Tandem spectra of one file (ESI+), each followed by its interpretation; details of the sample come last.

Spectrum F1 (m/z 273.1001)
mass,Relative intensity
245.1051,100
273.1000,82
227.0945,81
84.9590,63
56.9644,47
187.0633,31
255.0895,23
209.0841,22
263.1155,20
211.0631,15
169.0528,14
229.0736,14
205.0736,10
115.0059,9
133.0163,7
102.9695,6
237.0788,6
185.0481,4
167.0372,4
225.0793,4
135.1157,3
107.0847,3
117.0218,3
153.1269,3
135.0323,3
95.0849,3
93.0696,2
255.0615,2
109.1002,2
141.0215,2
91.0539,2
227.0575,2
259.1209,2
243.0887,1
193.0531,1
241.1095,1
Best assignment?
Likely calcium adduct ion: CaC11H21O5+. Observed at 535 s.

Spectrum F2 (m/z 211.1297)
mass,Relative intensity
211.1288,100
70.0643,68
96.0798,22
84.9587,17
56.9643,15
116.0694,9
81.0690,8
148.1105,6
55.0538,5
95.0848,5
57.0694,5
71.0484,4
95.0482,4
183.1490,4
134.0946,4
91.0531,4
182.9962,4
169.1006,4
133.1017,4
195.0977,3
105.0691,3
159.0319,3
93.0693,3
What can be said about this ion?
By mass alone: 148.1105 C10H14N+, 71.0484 C4H7O+, 57.0694 C4H9+, 55.0538 C4H7+. No formula scored well. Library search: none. Observed at 535 s.

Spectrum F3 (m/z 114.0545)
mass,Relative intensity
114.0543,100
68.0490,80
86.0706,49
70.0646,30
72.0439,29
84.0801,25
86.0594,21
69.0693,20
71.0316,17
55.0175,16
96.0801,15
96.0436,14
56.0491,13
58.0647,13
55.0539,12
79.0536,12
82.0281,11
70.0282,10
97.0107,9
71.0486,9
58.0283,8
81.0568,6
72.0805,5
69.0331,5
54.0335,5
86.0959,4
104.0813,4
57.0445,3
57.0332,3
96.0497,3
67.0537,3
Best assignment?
C5H8NO2+; most likely C5H7NO2 as [M+H]+. No structure assigned. Observed at 535 s.
Peak assignments: 114.0543 = C5H8NO2+ (precursor); 96.0436 = C5H6NO+ (loss of H2O); 86.0594 = C4H8NO+ (loss of CO); 82.0281 = C4H4NO+ (loss of CH4O); 72.0439 = C3H6NO+ (loss of C2H2O); 71.0486 = C4H7O+ (loss of HNCO); 70.0646 = C4H8N+ (loss of CO2); 70.0282 = C3H4NO+ (loss of C2H4O); 69.0331 = C4H5O+ (loss of CH3NO); 68.0490 = C4H6N+ (loss of CH2O2); 58.0647 = C3H8N+ (loss of C2O2); 58.0283 = C2H4NO+ (loss of C3H4O); 56.0491 = C3H6N+ (loss of C2H2O2); 55.0539 = C4H7+ (loss of CHNO2); 55.0175 = C3H3O+ (loss of C2H5NO); 54.0335 = C3H4N+ (loss of C2H4O2)

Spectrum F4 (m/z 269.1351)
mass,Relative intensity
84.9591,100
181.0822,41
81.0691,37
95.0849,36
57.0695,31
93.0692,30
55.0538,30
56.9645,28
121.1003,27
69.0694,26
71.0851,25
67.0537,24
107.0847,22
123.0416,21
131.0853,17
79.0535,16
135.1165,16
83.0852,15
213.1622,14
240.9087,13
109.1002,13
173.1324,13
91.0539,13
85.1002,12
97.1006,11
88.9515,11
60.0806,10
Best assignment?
C12H22NaO5+; most likely C12H22O5 as [M+Na]+. No structure assigned. Observed at 539 s.
Peak assignments: 181.0822 = C8H14NaO3+ (loss of C4H8O2); 135.1165 = C10H15+; 131.0853 = C10H11+; 123.0416 = C5H8NaO2+; 121.1003 = C9H13+; 109.1002 = C8H13+; 107.0847 = C8H11+; 97.1006 = C7H13+; 95.0849 = C7H11+; 93.0692 = C7H9+; 91.0539 = C7H7+; 85.1002 = C6H13+; 83.0852 = C6H11+; 81.0691 = C6H9+; 79.0535 = C6H7+; 71.0851 = C5H11+; 69.0694 = C5H9+; 67.0537 = C5H7+; 57.0695 = C4H9+; 55.0538 = C4H7+

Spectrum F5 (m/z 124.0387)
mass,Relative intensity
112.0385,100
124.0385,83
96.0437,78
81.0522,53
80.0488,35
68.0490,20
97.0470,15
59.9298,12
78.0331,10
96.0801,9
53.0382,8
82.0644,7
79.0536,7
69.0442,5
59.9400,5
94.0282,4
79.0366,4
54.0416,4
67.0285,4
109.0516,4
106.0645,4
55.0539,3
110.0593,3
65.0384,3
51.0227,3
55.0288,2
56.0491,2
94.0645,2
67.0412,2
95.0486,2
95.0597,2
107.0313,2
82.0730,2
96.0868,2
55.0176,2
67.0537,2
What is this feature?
C6H6NO2+; most likely C6H5NO2 as [M+H]+. No structure assigned. Observed at 539 s.
Peak assignments: 124.0385 = C6H6NO2+ (precursor); 96.0437 = C5H6NO+ (loss of CO); 94.0282 = C5H4NO+ (loss of CH2O); 80.0488 = C5H6N+ (loss of CO2); 78.0331 = C5H4N+ (loss of CH2O2); 68.0490 = C4H6N+ (loss of C2O2); 53.0382 = C4H5+ (loss of C2HNO2)

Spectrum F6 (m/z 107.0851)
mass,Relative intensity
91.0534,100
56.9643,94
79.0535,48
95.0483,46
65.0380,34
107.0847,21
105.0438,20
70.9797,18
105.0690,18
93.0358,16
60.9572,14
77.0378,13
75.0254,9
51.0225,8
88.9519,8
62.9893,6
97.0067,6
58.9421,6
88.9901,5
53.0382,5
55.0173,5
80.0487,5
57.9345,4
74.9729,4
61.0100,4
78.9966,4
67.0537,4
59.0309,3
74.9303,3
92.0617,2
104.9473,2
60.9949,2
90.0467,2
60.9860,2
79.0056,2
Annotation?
The ion is C8H11+. A better scan would help confirm this. Observed at 537 s.

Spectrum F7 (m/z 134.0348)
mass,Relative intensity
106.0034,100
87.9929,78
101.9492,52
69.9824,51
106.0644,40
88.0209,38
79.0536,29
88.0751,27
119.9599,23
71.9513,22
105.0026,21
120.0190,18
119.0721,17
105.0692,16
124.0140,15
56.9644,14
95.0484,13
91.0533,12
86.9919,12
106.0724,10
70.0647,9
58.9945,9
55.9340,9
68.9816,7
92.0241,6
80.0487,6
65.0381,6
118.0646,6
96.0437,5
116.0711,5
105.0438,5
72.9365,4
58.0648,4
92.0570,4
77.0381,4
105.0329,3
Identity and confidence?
Precursor loses C2H4 to 106.0034, C2H6O to 87.9929. By mass alone: 95.0484 C6H7O+, 92.0241 C4H2N3+, 79.0536 C6H7+, 70.0647 C4H8N+, 65.0381 C5H5+. No formula scored well. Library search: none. Observed at 539 s.

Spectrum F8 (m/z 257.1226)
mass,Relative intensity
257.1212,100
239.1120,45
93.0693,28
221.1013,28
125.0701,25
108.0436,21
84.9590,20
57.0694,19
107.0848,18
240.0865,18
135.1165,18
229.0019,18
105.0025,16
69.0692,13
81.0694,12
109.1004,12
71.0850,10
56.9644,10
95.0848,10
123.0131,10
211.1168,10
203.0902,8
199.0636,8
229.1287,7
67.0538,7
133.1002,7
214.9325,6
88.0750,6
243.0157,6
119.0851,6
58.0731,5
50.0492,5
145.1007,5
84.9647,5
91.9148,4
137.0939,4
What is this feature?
Precursor loses H2O to 239.1120, 2 H2O to 221.1013, CH2O2 to 211.1168, 3 H2O to 203.0902. By mass alone: 125.0701 C6H9N2O+, 108.0436 C6H6NO+, 88.0750 C4H10NO+, 57.0694 C4H9+. No formula scored well. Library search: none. Observed at 536 s.

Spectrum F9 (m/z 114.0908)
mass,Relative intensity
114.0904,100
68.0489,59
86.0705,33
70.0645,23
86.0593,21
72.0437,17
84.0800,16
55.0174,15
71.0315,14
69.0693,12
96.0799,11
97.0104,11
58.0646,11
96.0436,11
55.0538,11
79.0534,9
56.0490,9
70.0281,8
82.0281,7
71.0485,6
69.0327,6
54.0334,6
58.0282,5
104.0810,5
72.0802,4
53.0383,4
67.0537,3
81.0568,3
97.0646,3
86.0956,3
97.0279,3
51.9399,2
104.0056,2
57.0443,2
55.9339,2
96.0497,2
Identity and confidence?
C6H12NO+; most likely C6H11NO as [M+H]+. No structure assigned. Observed at 539 s.
Peak assignments: 114.0904 = C6H12NO+ (precursor); 97.0646 = C6H9O+ (loss of NH3); 96.0799 = C6H10N+ (loss of H2O); 86.0956 = C5H12N+ (loss of CO); 86.0593 = C4H8NO+ (loss of C2H4); 84.0800 = C5H10N+ (loss of CH2O); 79.0534 = C6H7+ (loss of H2O + NH3); 72.0802 = C4H10N+ (loss of C2H2O); 72.0437 = C3H6NO+ (loss of C3H6); 71.0485 = C4H7O+ (loss of C2H5N); 70.0645 = C4H8N+ (loss of C2H4O); 70.0281 = C3H4NO+ (loss of C3H8); 69.0693 = C5H9+ (loss of CH3NO); 69.0327 = C4H5O+ (loss of C2H7N); 68.0489 = C4H6N+ (loss of C2H6O); 67.0537 = C5H7+ (loss of CH5NO); 58.0646 = C3H8N+ (loss of C3H4O); 58.0282 = C2H4NO+ (loss of C4H8); 56.0490 = C3H6N+ (loss of C3H6O); 55.0538 = C4H7+ (loss of C2H5NO); 55.0174 = C3H3O+ (loss of C3H9N); 54.0334 = C3H4N+ (loss of C3H8O); 53.0383 = C4H5+ (loss of C2H7NO)
Ranked candidates for C6H11NO [M+H]+: Caprolactam, OC1=NCCCCC1: 0.17; 2-imino-4-methylpentanal, CC(C)CC(=N)C=O: 0.05; 2-iminohexanal, CCCCC(=N)C=O: 0.05; something else: 0.73

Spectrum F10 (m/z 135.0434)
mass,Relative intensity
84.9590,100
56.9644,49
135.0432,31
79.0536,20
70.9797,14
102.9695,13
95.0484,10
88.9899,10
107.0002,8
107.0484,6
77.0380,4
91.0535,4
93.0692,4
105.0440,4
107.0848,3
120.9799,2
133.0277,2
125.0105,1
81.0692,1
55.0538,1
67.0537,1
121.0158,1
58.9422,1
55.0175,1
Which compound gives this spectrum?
Likely calcium adduct ion: CaC2H11N2O2+. Observed at 539 s.

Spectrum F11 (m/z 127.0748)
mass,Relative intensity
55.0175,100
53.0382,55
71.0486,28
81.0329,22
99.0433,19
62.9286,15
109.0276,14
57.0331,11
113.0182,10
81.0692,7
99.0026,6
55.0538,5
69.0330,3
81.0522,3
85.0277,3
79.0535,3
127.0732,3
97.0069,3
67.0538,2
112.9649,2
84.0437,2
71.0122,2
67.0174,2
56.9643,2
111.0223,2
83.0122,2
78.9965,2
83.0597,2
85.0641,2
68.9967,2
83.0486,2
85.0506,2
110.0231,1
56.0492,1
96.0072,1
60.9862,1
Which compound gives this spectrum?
C7H11O2+; most likely C7H10O2 as [M+H]+. No structure assigned. Observed at 537 s.
Peak assignments: 127.0732 = C7H11O2+ (precursor); 99.0433 = C5H7O2+ (loss of C2H4); 81.0692 = C6H9+ (loss of CH2O2); 81.0329 = C5H5O+ (loss of C2H6O); 71.0486 = C4H7O+ (loss of C3H4O); 57.0331 = C3H5O+ (loss of C4H6O); 55.0538 = C4H7+ (loss of C3H4O2); 55.0175 = C3H3O+ (loss of C4H8O); 53.0382 = C4H5+ (loss of C3H6O2)

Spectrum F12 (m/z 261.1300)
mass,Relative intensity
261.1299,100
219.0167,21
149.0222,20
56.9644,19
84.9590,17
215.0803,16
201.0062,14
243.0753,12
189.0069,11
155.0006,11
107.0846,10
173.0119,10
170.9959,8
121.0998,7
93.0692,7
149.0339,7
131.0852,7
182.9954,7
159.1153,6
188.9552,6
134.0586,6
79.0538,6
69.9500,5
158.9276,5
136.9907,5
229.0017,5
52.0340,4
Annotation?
By mass alone: 159.1153 C12H15+, 121.0998 C9H13+, 107.0846 C8H11+, 93.0692 C7H9+, 79.0538 C6H7+. No formula scored well. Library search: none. Observed at 538 s.

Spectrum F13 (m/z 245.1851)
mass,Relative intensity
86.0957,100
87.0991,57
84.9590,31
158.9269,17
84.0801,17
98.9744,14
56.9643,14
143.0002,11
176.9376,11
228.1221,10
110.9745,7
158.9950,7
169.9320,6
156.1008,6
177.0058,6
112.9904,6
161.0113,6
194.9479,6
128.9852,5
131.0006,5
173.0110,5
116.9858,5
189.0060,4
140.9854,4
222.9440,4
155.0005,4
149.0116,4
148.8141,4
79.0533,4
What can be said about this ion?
Tentatively Leucylleucine, CC(C)CC(N)C(=O)NC(CC(C)C)C(=O)O or a related isomer (C12H24N2O3, [M+H]+). Much of the strong signal is not assigned to this ion. Observed at 539 s.

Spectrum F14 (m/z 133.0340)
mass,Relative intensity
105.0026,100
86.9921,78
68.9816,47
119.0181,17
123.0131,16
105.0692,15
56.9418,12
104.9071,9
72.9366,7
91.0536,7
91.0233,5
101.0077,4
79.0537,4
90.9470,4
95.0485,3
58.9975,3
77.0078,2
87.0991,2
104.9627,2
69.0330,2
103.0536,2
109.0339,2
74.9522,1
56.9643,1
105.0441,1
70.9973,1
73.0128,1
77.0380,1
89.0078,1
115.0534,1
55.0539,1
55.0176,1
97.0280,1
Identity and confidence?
Likely magnesium adduct ion: MgC3H9O4+. Observed at 537 s.

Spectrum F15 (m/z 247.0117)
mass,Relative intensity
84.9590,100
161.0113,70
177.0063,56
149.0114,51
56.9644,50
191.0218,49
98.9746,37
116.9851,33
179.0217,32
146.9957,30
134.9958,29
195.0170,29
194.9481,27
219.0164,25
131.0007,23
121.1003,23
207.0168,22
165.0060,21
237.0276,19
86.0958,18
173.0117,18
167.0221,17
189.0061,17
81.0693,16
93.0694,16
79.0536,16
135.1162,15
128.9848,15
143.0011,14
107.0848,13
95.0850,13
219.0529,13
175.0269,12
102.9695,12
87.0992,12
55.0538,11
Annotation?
Likely calcium adduct ion: CaC7H11O7+. Observed at 538 s.

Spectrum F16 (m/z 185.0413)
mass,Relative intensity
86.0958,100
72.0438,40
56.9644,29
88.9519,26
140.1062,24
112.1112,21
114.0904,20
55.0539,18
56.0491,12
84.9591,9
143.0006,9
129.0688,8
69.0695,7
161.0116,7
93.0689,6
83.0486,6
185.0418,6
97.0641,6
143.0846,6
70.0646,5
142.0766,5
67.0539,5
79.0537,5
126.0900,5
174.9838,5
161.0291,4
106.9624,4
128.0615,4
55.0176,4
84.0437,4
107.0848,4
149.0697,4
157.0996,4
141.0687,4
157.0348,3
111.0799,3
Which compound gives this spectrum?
By mass alone: 83.0486 C5H7O+, 55.0539 C4H7+. No formula scored well. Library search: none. Observed at 538 s.

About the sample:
Species: Homo sapiens
MS platform: Orbitrap Fusion Lumos
Preparation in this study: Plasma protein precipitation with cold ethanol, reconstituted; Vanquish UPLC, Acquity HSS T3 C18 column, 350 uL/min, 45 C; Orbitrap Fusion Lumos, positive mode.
Material: plasma (NIST RM 8231 suite)
Group: suite 1 material C
Extract: cold ethanol protein precipitation
Method: C18 HSS T3, positive mode
Data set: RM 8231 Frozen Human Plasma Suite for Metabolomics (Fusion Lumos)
